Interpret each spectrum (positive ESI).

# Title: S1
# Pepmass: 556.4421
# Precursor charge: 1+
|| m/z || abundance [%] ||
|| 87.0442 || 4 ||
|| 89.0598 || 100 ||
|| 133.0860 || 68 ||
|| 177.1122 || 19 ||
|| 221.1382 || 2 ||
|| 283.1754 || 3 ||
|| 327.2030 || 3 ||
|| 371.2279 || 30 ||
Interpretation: Likely Octaethylene glycol monododecyl ether, CCCCCCCCCCCCOCCOCCOCCOCCOCCOCCOCCOCCO or a close isomer (C28H58O9, [M+NH4]+). Likely class: Organooxygen compounds. RT 652 s.
Candidates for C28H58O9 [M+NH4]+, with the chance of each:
Octaethylene glycol monododecyl ether, CCCCCCCCCCCCOCCOCCOCCOCCOCCOCCOCCOCCO (75%)
not listed (25%)

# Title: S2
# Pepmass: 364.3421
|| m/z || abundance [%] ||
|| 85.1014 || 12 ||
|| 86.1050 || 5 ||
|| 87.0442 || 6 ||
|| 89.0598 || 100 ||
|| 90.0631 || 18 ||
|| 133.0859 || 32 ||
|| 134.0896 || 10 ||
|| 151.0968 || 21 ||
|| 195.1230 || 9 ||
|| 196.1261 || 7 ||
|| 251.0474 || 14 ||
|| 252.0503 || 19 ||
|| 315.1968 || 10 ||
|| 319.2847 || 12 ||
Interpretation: Mass differences fit C2H7N to 319.2847. [M+NH4]+ of C20H42O4; a weak lead is 2-[2-(2-tetradecoxyethoxy)ethoxy]ethanol, CCCCCCCCCCCCCCOCCOCCOCCO or something close to it. Likely class: Organooxygen compounds. RT 659 s.
Candidates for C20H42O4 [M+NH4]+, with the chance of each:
2-[2-(2-tetradecoxyethoxy)ethoxy]ethanol, CCCCCCCCCCCCCCOCCOCCOCCO (51%)
not listed (49%)

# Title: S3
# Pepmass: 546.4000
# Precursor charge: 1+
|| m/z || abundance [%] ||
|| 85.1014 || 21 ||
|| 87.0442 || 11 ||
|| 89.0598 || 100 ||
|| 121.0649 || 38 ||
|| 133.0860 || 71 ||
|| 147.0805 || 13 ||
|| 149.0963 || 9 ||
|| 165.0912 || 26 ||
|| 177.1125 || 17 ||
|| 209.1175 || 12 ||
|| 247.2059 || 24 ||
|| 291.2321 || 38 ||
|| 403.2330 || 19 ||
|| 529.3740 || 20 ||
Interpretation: Mass differences fit NH3 to 529.3740. [M+NH4]+ of C29H52O8; a weak lead is CCCCCCCCCc1ccc(OCCOCCOCCOCCOCCOCCOCCO)cc1 or something close to it. Likely class: Benzene and substituted derivatives. RT 647 s.
Candidates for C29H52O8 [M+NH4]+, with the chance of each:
CCCCCCCCCc1ccc(OCCOCCOCCOCCOCCOCCOCCO)cc1 (22%)
CCCCCCC(C)(C)c1ccc(OCCOCCOCCOCCOCCOCCOCCO)cc1 (18%)
not listed (60%)

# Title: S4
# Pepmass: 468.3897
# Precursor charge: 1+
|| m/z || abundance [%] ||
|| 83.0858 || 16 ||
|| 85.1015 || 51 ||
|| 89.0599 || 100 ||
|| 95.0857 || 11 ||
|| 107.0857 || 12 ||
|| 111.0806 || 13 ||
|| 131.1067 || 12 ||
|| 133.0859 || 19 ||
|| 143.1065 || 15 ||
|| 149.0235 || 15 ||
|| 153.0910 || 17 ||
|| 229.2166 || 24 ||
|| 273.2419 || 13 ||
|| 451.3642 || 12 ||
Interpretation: Mass differences fit NH3 to 451.3642. C24H54NO7+; most likely C24H50O7 as [M+NH4]+. No structure assigned. Likely class: Organooxygen compounds. This scan alone may not settle the call. RT 651 s.
Candidates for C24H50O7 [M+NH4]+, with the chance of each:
CCCCCCCCCCOCC(C)OCC(C)OCCOCCOCCOCCO (in silico) (13%)
not listed (87%)

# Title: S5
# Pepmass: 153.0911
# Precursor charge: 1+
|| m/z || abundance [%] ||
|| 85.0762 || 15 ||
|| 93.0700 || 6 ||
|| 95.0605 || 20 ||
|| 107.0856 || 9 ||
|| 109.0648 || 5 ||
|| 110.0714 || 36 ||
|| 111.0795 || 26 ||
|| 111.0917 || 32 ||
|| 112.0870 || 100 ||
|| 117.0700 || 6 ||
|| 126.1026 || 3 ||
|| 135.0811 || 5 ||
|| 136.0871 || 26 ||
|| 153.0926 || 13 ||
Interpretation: Mass differences fit C2H2O to 111.0795. Tentative composition C9H13O2+. RT 652 s.

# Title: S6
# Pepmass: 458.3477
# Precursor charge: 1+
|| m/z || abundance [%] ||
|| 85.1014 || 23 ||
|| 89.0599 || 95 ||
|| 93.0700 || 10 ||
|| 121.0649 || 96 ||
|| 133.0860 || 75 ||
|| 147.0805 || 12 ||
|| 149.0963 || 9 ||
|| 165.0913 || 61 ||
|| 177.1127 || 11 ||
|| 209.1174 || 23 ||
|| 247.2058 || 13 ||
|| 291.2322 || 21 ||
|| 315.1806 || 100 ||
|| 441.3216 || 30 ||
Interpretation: Mass differences fit NH3 to 441.3216. Main product ions: 441.3216 C25H45O6+, 315.1806 C16H27O6+, 165.0913 C10H13O2+, 121.0649 C8H9O+. [M+NH4]+ of C25H44O6; a weak lead is CCCCCCCCCc1ccc(OCCOCCOCCOCCOCCO)cc1 or something close to it. Likely class: Benzene and substituted derivatives. RT 649 s.
Candidates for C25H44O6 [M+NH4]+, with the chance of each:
CCCCCCC(C)(C)c1ccc(OCCOCCOCCOCCOCCO)cc1 (28%)
CCCCCCCCCc1ccc(OCCOCCOCCOCCOCCO)cc1 (14%)
not listed (58%)

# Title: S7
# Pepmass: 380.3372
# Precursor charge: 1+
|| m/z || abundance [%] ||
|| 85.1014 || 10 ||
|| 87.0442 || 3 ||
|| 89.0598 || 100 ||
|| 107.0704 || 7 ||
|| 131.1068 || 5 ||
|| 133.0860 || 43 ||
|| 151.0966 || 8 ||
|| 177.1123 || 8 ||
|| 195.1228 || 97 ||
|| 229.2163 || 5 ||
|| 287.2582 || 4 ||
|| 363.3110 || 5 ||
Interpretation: [M+NH4]+ of C20H42O5; a weak lead is 3,6,9,12-Tetraoxatetracosan-1-ol, CCCCCCCCCCCCOCCOCCOCCOCCO or something close to it. Likely class: Organooxygen compounds. RT 654 s.
Candidates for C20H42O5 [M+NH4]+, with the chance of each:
3,6,9,12-Tetraoxatetracosan-1-ol, CCCCCCCCCCCCOCCOCCOCCOCCO (68%)
2-[2-[2-(2-dodecan-2-yloxyethoxy)ethoxy]ethoxy]ethanol, CCCCCCCCCCC(C)OCCOCCOCCOCCO (9%)
2-[2-[2-(2-dodecan-3-yloxyethoxy)ethoxy]ethoxy]ethanol, CCCCCCCCCC(CC)OCCOCCOCCOCCO (6%)
not listed (17%)

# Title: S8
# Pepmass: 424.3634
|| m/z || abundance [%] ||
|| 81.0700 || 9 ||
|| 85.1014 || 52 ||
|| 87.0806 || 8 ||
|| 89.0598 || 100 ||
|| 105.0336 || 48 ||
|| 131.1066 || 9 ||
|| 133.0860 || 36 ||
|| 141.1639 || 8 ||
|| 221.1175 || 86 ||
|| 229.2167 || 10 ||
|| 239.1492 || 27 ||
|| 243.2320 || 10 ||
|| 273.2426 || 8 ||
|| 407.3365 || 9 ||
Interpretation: [M+NH4]+ of C22H46O6; a weak lead is Laureth-5, CCCCCCCCCCCCOCCOCCOCCOCCOCCO or something close to it. Likely class: Organooxygen compounds. This scan alone may not settle the call. RT 653 s.

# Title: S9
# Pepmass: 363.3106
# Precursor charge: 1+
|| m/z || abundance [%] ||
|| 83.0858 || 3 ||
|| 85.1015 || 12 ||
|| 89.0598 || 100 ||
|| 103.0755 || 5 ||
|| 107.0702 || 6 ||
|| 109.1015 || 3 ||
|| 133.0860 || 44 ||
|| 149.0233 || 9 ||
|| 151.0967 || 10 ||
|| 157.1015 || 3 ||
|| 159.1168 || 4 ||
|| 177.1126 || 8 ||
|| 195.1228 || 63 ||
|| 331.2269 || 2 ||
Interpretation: [M+H]+ of C20H42O5; a weak lead is 3,6,9,12-Tetraoxatetracosan-1-ol, CCCCCCCCCCCCOCCOCCOCCOCCO or something close to it. Likely class: Organooxygen compounds. RT 655 s.
Candidates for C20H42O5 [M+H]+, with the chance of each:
3,6,9,12-Tetraoxatetracosan-1-ol, CCCCCCCCCCCCOCCOCCOCCOCCO (30%)
2-[2-[2-[2-(3-methylundecoxy)ethoxy]ethoxy]ethoxy]ethanol, CCCCCCCCC(C)CCOCCOCCOCCOCCO (3%)
not listed (67%)

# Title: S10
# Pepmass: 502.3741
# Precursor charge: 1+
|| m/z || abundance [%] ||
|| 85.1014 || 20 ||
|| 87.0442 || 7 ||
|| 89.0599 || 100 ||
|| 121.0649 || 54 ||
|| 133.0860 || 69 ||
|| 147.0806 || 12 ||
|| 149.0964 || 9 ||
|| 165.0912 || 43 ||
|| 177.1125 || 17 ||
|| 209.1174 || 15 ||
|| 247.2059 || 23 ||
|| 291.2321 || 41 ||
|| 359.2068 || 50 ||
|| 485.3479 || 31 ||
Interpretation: Mass differences fit NH3 to 485.3479. [M+NH4]+ of C27H48O7; a weak lead is CCCCCCCCCc1ccc(OCCOCCOCCOCCOCCOCCO)cc1 or something close to it. Likely class: Benzene and substituted derivatives. RT 648 s.
Candidates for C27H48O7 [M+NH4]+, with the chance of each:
CCCCCCC(C)(C)c1ccc(OCCOCCOCCOCCOCCOCCO)cc1 (21%)
CCCCCCCCCc1ccc(OCCOCCOCCOCCOCCOCCO)cc1 (14%)
not listed (65%)

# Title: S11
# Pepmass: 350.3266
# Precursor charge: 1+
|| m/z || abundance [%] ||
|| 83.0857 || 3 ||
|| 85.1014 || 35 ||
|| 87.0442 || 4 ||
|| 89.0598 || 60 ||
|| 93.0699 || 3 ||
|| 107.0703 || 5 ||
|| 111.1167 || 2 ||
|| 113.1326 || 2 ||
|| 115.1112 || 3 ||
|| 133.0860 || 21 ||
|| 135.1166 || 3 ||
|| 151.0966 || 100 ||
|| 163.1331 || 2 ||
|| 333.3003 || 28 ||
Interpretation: Mass differences fit NH3 to 333.3003. Fragments: 151.0966 C6H15O4+, 85.1014 C6H13+. [M+NH4]+ of C19H40O4; a weak lead is 2-[2-(2-tridecoxyethoxy)ethoxy]ethanol, CCCCCCCCCCCCCOCCOCCOCCO or something close to it. Likely class: Organooxygen compounds. RT 658 s.
Candidates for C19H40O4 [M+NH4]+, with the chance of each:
2-[2-(2-tridecoxyethoxy)ethoxy]ethanol, CCCCCCCCCCCCCOCCOCCOCCO (56%)
not listed (44%)

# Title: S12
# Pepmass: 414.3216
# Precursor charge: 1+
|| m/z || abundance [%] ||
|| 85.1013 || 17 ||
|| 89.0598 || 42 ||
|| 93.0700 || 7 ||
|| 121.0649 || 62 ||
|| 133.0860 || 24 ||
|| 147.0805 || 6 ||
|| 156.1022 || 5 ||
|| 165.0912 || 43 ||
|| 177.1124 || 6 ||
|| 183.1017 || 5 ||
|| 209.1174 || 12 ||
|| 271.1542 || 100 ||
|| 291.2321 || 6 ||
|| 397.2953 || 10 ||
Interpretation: C23H44NO5+; most likely C23H40O5 as [M+NH4]+. No structure assigned. RT 649 s.
Candidates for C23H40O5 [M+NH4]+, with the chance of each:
CCCCCCC(C)(C)c1ccc(OCCOCCOCCOCCO)cc1 (30%)
not listed (70%)

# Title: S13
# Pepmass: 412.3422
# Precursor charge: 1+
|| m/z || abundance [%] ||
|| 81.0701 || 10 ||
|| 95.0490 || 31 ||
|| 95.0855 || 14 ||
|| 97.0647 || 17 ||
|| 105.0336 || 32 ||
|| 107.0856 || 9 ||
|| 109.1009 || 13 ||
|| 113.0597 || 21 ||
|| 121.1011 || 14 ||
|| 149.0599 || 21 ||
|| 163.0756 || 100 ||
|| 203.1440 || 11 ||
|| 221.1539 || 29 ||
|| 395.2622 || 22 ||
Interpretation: Main product ions: 163.0756 C10H11O2+, 105.0336 C7H5O+. Tentative composition C24H46NO4+. RT 656 s.

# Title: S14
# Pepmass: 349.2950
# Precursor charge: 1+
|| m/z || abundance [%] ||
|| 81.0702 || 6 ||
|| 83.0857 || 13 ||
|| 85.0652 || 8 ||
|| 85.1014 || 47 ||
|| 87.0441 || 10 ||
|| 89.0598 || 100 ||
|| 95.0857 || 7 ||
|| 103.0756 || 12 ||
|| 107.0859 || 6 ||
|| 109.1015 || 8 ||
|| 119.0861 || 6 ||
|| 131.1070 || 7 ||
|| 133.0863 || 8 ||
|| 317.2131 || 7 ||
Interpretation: C19H41O5+; most likely C19H40O5 as [M+H]+. No structure assigned. Likely class: Organooxygen compounds. RT 641 s.
Candidates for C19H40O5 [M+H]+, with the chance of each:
CCCCCCCCCCOCCOCCOCCOCC(C)O (in silico) (8%)
CCCCCCCCCCOCC(C)OCCOCCOCCO (in silico) (3%)
CCCCCCCCCCOCCOCCOCCOCCCO (in silico) (3%)
not listed (86%)

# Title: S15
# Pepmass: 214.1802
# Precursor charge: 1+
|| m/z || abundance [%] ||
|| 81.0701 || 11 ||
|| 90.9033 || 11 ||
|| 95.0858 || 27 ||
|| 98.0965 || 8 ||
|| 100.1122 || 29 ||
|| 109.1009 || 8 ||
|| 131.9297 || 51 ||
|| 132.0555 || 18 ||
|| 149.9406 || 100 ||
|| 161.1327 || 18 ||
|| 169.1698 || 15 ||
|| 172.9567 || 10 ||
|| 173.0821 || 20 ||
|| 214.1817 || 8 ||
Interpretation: Tentative composition C12H24NO2+. Much of the strong signal is not assigned to this ion. RT 654 s.

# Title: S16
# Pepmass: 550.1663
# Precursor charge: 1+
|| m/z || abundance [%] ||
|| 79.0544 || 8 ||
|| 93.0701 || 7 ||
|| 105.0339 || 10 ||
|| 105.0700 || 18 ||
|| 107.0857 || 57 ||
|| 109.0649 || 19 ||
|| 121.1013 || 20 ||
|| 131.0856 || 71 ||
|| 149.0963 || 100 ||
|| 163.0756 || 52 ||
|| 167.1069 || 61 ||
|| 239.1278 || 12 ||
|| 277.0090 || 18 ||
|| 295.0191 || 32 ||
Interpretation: Fragments with one fitting formula: 167.1069 C10H15O2+, 149.0963 C10H13O+, 131.0856 C10H11+, 121.1013 C9H13+, 109.0649 C7H9O+, 107.0857 C8H11+, 105.0700 C8H9+, 79.0544 C6H7+. Candidate ion formulas, none certain: C20H34NNaO13P+ (score 0.21, explains 100%). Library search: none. RT 650 s.

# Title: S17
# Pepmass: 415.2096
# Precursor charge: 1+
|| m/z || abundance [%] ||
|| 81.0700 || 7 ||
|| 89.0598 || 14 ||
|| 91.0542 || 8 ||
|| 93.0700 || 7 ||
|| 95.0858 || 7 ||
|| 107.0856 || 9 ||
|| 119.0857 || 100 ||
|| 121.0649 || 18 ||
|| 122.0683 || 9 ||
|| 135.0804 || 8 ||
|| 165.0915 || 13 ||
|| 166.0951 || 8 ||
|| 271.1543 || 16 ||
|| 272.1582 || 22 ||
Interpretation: C22H32NaO6+; most likely C22H32O6 as [M+Na]+. No structure assigned. This scan alone may not settle the call. RT 642 s.
Candidates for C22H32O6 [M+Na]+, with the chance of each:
CC(=O)OC1(C)C(OC(=O)C2(C)OC2C)CCC2(C)CC(=O)C(=C(C)C)CC21 (24%)
10-hydroperoxy-h4-neuroprostane, CCC=CCC1C2CC(OO2)C1C=CC(CC=CCC=CCCC(=O)O)OO (11%)
CCC=CCC=CCC=CC=CC1CC(C(CC=CCCC(=O)O)OO)OO1 (7%)
CCC=CCC=CCC(C=CC1C2CC(OO2)C1CC=CCCC(=O)O)OO (6%)
COC1=CC(C)C2CC3OC(O)CC4C(C)C5OCOC5C(C2(C)C1=O)C34C (4%)
not listed (48%)

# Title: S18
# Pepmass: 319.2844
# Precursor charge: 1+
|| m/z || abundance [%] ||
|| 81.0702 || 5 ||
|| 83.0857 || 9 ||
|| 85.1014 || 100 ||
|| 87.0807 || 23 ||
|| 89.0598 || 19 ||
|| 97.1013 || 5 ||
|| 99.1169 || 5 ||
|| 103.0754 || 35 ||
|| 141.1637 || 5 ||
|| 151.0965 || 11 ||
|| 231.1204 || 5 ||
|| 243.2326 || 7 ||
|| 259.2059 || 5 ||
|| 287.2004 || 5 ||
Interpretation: [M+H]+ of C18H38O4; a weak lead is Triethylene Glycol Monododecyl Ether, CCCCCCCCCCCCOCCOCCOCCO or something close to it. Likely class: Organooxygen compounds. RT 657 s.

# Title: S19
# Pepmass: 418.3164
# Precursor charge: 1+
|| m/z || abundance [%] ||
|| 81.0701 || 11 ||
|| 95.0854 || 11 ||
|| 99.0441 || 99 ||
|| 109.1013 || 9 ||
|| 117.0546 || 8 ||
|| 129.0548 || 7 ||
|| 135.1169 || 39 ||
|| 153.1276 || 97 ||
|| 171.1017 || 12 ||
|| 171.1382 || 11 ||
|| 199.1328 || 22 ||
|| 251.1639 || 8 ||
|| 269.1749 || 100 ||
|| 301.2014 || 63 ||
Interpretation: Peaks explained: 301.2014 C16H29O5+, 153.1276 C10H17O+, 99.0441 C5H7O2+. C22H44NO6+; most likely C22H40O6 as [M+NH4]+. No structure assigned. RT 656 s.

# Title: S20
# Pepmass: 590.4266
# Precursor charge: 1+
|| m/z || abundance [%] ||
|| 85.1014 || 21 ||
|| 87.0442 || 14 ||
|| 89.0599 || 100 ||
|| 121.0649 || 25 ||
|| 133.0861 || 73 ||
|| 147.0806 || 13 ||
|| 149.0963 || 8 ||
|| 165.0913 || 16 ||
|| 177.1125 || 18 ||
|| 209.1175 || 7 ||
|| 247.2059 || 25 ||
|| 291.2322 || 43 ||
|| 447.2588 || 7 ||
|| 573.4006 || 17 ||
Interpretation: Mass differences fit NH3 to 573.4006. [M+NH4]+ of C31H56O9; a weak lead is CCCCCCCCCc1ccc(OCCOCCOCCOCCOCCOCCOCCOCCO)cc1 or something close to it. Likely class: Phenol ethers. RT 646 s.
Candidates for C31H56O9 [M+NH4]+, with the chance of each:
CCCCCCCCCc1ccc(OCCOCCOCCOCCOCCOCCOCCOCCO)cc1 (30%)
CCCCCCC(C)(C)c1ccc(OCCOCCOCCOCCOCCOCCOCCOCCO)cc1 (20%)
not listed (50%)

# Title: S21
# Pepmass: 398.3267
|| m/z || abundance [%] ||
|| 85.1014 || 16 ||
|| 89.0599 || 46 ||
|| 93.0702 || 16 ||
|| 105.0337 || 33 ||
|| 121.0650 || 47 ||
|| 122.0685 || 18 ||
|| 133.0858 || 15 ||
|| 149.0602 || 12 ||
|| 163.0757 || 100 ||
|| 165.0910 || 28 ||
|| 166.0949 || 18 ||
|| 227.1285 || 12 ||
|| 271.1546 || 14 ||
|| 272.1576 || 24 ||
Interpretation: Fragment formulas: 163.0757 C10H11O2+, 121.0650 C8H9O+. C23H44NO4+; most likely C23H40O4 as [M+NH4]+. No structure assigned. RT 648 s.

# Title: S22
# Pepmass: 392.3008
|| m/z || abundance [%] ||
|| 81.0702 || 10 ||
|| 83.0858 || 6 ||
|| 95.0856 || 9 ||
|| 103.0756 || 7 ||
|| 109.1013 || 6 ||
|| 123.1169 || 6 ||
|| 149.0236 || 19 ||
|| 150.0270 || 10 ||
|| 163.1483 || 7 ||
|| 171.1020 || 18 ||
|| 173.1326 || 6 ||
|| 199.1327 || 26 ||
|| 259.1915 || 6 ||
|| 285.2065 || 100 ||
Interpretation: Composition C20H42NO6+; not identified further. This scan alone may not settle the call. Much of the strong signal is not assigned to this ion. RT 644 s.

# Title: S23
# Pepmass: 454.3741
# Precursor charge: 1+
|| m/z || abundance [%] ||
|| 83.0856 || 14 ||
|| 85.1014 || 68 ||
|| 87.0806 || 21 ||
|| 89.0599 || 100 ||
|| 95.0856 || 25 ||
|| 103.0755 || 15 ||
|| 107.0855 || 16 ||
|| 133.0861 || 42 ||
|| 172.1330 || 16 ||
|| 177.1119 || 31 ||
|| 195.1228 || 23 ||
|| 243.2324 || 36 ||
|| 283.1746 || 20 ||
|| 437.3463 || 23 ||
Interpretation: C23H52NO7+; most likely C23H48O7 as [M+NH4]+. No structure assigned. This scan alone may not settle the call. RT 640 s.
Candidates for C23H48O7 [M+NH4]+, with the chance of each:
CCCCCCCCCCCOCCOCCOCCOCCOCCOCCO (13%)
not listed (87%)

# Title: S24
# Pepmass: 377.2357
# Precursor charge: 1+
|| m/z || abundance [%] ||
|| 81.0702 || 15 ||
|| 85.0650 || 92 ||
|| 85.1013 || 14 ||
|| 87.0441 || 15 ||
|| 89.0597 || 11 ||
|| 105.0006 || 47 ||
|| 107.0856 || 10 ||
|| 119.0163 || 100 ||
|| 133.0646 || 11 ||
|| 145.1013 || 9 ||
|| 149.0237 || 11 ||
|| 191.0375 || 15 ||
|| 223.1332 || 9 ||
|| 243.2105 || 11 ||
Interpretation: C19H37O5S+; most likely C19H36O5S as [M+H]+. No structure assigned. Likely class: Carboxylic acids and derivatives. This scan alone may not settle the call. RT 654 s.

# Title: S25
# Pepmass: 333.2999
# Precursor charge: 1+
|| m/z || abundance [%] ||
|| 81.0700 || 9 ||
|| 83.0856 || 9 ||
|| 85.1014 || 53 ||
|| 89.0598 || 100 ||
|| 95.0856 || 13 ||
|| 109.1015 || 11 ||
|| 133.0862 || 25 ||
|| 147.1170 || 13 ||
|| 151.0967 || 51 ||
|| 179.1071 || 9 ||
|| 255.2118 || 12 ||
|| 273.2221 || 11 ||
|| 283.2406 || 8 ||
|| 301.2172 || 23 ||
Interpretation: [M+H]+ of C19H40O4; a weak lead is 2-[2-(2-tridecoxyethoxy)ethoxy]ethanol, CCCCCCCCCCCCCOCCOCCOCCO or something close to it. Likely class: Organooxygen compounds. RT 659 s.
Candidates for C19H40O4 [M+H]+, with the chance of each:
2-[2-(2-tridecoxyethoxy)ethoxy]ethanol, CCCCCCCCCCCCCOCCOCCOCCO (17%)
not listed (83%)

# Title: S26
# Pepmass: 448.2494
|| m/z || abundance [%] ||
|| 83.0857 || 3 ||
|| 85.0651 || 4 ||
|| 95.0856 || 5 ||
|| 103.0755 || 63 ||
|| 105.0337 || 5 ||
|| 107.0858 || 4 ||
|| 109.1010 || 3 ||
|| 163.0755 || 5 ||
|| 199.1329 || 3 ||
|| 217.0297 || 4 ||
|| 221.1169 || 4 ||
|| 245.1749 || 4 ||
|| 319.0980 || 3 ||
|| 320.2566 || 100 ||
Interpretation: Fragments with one fitting formula: 103.0755 C5H11O2+, 95.0856 C7H11+. No formula scored well. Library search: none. RT 644 s.

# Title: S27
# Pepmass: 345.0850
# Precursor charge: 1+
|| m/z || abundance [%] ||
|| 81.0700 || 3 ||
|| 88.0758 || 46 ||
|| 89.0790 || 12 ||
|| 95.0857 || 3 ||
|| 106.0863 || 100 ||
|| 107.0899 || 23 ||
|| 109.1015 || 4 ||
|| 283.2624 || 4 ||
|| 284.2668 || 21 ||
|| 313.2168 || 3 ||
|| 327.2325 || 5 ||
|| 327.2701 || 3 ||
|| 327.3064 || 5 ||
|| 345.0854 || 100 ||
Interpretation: Fragments with one fitting formula: 106.0863 C4H12NO2+, 88.0758 C4H10NO+. Candidate ion formulas, none certain: C14H18ClN2O6+ (score 0.12, explains 51%); C13H18N2O7P+ (score 0.08, explains 51%). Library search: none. RT 657 s.

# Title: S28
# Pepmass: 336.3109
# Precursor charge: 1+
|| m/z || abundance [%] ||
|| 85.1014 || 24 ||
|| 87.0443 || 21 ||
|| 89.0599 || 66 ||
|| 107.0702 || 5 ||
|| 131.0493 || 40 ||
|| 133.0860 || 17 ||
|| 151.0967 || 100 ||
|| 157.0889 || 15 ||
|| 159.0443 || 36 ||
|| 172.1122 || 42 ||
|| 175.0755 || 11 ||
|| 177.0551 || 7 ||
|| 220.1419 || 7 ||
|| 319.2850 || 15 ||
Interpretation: Mass differences fit NH3 to 319.2850. Likely Triethylene Glycol Monododecyl Ether, CCCCCCCCCCCCOCCOCCOCCO or a close isomer (C18H38O4, [M+NH4]+). Likely class: Organooxygen compounds. RT 645 s.
Candidates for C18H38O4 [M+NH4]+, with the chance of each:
Triethylene Glycol Monododecyl Ether, CCCCCCCCCCCCOCCOCCOCCO (28%)
not listed (72%)

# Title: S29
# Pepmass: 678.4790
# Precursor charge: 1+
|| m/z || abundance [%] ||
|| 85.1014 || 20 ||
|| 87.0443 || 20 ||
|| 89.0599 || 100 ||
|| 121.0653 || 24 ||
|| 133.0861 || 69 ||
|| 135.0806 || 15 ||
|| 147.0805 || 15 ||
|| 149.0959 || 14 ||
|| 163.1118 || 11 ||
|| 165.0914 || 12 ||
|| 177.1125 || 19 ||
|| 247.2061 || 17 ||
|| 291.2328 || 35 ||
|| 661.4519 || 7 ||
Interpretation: [M+NH4]+ of C35H64O11; a weak lead is CCCCCCCCCc1ccc(OCCOCCOCCOCCOCCOCCOCCOCCOCCOCCO)cc1 or something close to it. RT 645 s.
Candidates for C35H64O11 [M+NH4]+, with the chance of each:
CCCCCCCCCc1ccc(OCCOCCOCCOCCOCCOCCOCCOCCOCCOCCO)cc1 (18%)
CCCCCCC(C)(C)c1ccc(OCCOCCOCCOCCOCCOCCOCCOCCOCCOCCO)cc1 (14%)
CC(C)CC(C)CC(C)c1ccc(OCCOCCOCCOCCOCCOCCOCCOCCOCCOCCO)cc1 (6%)
not listed (62%)

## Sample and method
Source given for the study: environmental samples
Instrument: Q Exactive
This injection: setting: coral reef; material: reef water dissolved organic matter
Title: Moorea2021 Diel PearlJam Recharge
